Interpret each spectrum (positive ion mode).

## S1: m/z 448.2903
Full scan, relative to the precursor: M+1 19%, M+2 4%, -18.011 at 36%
{88.1122=999(C5H14N+)  99.0442=228(C5H7O2+)  96.6848=171  75.4472=164  60.6632=155}
What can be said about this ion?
Best ion formula, uncertain: C22H42NO8+. This ion alone may not settle the call. tR 29.0 min. Collision energy 30.

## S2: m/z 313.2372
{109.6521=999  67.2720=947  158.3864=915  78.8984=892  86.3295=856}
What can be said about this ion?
Best ion formula, uncertain: C18H33O4+. A better scan would help confirm this. Much of the strong signal is not assigned to this ion. The spectrum may be mixed. tR 29.0 min. Collision energy 30.

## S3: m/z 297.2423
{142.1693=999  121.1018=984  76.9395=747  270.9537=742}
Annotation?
The ion is C18H33O3+. A better scan would help confirm this. Much of the strong signal is not assigned to this ion. The spectrum may be mixed. tR 29.0 min. Collision energy 30.

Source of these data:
MS platform: Thermo Orbitrap ID-X Tribrid
Sample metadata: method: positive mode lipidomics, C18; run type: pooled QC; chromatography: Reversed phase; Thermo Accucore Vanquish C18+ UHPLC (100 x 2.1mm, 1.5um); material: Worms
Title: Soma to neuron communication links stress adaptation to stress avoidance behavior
